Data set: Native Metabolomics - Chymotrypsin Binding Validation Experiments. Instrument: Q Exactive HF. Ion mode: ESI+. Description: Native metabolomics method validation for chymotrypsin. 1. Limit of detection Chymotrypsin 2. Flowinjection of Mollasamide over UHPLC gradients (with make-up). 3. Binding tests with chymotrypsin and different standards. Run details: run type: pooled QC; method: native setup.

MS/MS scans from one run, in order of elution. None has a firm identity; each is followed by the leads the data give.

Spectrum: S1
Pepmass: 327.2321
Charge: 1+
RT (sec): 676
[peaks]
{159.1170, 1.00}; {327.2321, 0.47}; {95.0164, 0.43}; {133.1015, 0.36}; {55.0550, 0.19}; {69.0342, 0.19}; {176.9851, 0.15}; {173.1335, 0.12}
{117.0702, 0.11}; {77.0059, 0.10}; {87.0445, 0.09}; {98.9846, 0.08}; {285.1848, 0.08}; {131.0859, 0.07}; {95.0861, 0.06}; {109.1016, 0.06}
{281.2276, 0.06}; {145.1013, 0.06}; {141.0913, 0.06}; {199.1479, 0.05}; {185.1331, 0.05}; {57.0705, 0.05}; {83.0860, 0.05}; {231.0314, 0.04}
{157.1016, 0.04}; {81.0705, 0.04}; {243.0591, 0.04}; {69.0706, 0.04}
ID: Ion C22H31O2+, likely [M+H]+ of C22H30O2; structure open. Likely class: Prenol lipids.
Annotated peaks: 327.2321 C22H31O2+ (precursor); 281.2276 C21H29+; 185.1331 C14H17+; 173.1335 C13H17+; 159.1170 C12H15+; 157.1016 C12H13+; 145.1013 C11H13+; 141.0913 C8H13O2+; 133.1015 C10H13+; 131.0859 C10H11+; 117.0702 C9H9+; 109.1016 C8H13+; 95.0861 C7H11+; 87.0445 C4H7O2+; 83.0860 C6H11+; 69.0342 C4H5O+; 57.0705 C4H9+; 55.0550 C4H7+
Candidates for C22H30O2 [M+H]+, with the chance of each: CC(C)c1ccc2c(c1)CCC1C(C)(C=CC(=O)O)CCCC21C: 0.32; C=Cc1cc2c(cc1C(C)C)CCC1C(C)(C(=O)O)CCCC21C: 0.17; not listed: 0.51

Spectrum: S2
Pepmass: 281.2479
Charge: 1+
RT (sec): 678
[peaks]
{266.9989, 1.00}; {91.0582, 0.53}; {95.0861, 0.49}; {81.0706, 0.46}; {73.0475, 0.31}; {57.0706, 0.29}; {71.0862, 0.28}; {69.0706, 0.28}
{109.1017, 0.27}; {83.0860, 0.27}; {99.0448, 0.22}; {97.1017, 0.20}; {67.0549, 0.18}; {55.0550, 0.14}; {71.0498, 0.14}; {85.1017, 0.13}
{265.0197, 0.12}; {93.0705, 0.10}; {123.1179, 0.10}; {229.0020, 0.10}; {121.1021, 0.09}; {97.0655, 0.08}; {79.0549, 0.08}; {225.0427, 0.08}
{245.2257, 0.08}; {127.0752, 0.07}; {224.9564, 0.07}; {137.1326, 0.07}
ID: The ion is C18H33O2+.
Annotated peaks: 137.1326 C10H17+; 127.0752 C7H11O2+; 123.1179 C9H15+; 121.1021 C9H13+; 109.1017 C8H13+; 99.0448 C5H7O2+; 97.1017 C7H13+; 97.0655 C6H9O+; 95.0861 C7H11+; 93.0705 C7H9+; 85.1017 C6H13+; 83.0860 C6H11+; 81.0706 C6H9+; 79.0549 C6H7+; 71.0862 C5H11+; 71.0498 C4H7O+; 69.0706 C5H9+; 67.0549 C5H7+; 57.0706 C4H9+; 55.0550 C4H7+

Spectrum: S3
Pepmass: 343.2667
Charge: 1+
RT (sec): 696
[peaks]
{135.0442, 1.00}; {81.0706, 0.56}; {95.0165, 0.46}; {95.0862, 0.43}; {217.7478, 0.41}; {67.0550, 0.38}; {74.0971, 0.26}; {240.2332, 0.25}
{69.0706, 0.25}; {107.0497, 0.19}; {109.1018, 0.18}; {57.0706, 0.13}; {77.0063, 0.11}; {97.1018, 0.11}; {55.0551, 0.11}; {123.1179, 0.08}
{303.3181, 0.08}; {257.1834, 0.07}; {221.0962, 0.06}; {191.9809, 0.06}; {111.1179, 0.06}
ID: Small ions: 109.1018 C8H13+, 107.0497 C7H7O+, 97.1018 C7H13+, 95.0862 C7H11+, 81.0706 C6H9+, 74.0971 C4H12N+, 69.0706 C5H9+, 57.0706 C4H9+. Formula: undetermined. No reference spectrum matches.

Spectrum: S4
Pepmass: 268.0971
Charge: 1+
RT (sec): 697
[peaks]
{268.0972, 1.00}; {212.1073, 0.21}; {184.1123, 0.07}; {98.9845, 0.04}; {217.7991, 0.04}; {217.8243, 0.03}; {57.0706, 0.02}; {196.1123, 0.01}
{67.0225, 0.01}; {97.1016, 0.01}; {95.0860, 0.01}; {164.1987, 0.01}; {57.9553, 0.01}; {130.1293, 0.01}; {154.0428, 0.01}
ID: The ion is C16H14NO3+.
Annotated peaks: 268.0972 C16H14NO3+ (precursor); 212.1073 C14H14NO+; 196.1123 C14H14N+; 184.1123 C13H14N+
Candidates, with the chance of each: Coumarin 343, O=C(O)c1cc2cc3c4c(c2oc1=O)CCCN4CCC3 as [M+H-H2O]+: 0.30; Cc1cc(=O)oc2c1c(=O)n1c3c(cccc23)CCC1 as [M+H]+: 0.04; not listed: 0.66

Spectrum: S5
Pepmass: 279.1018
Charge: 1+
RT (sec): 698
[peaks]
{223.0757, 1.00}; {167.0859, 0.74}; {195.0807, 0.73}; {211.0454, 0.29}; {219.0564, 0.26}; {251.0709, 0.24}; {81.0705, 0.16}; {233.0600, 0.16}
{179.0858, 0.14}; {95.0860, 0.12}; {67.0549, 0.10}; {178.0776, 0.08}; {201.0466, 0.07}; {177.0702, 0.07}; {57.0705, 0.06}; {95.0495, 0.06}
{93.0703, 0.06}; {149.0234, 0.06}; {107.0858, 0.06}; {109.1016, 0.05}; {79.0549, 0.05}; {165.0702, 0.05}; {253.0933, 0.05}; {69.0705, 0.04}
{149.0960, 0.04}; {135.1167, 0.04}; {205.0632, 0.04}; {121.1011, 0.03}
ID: Precursor loses C2H4 to 251.0709, C2H6O to 233.0600. Ranked ion formulas (unconfirmed): C18H15O3+ (78% of fragment height); C10H19N2O5S+ (91% of fragment height). Under C18H15O3+: assigned ions: 251.0709 C16H11O3+, 233.0600 C16H9O2+, 223.0757 C15H11O2+, 195.0807 C14H11O+, 179.0858 C14H11+, 177.0702 C14H9+, 167.0859 C13H11+, 165.0702 C13H9+, 149.0234 C8H5O3+, 95.0495 C6H7O+, 93.0703 C7H9+, 81.0705 C6H9+, 79.0549 C6H7+, 67.0549 C5H7+. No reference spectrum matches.

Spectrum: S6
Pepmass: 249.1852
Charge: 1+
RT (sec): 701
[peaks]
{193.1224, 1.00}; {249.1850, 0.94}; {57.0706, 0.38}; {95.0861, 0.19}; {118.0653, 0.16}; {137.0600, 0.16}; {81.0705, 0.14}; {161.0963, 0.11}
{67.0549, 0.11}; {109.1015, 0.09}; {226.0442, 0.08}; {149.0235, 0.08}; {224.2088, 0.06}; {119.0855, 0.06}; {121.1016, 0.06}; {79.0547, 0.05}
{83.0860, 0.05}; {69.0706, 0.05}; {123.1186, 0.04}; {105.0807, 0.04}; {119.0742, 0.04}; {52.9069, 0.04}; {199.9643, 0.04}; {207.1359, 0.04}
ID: Ion C16H25O2+, likely [M+H]+ of C16H24O2; structure open.
Annotated peaks: 249.1850 C16H25O2+ (precursor); 193.1224 C12H17O2+; 161.0963 C11H13O+; 137.0600 C8H9O2+; 121.1016 C9H13+; 119.0855 C9H11+; 109.1015 C8H13+; 95.0861 C7H11+; 83.0860 C6H11+; 81.0705 C6H9+; 79.0547 C6H7+; 69.0706 C5H9+; 67.0549 C5H7+; 57.0706 C4H9+
Candidates for C16H24O2 [M+H]+, with the chance of each: 3',5'-Bis(tert-butyl)-4'-hydroxyacetophenone, CC(=O)c1cc(C(C)(C)C)c(O)c(C(C)(C)C)c1: 0.30; not listed: 0.70

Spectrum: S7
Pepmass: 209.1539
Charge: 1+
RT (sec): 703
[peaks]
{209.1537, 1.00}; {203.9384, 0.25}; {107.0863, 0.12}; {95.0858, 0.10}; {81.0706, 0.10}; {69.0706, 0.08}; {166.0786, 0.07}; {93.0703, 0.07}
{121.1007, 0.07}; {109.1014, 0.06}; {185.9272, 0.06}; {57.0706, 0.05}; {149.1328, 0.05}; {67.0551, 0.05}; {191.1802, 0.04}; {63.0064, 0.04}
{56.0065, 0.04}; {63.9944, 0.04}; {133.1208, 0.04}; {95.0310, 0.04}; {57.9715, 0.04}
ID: Tentative composition C13H21O2+.
Annotated peaks: 209.1537 C13H21O2+ (precursor); 149.1328 C11H17+; 121.1007 C9H13+; 109.1014 C8H13+; 107.0863 C8H11+; 95.0858 C7H11+; 93.0703 C7H9+; 81.0706 C6H9+; 69.0706 C5H9+; 67.0551 C5H7+; 63.9944 C4O+•; 57.0706 C4H9+

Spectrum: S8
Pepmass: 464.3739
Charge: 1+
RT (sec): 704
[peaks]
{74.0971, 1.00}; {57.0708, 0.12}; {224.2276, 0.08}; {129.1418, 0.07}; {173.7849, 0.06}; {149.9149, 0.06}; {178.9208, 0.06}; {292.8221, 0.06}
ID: Tentative composition C28H50NO4+.
Annotated peaks: 74.0971 C4H12N+; 57.0708 C4H9+
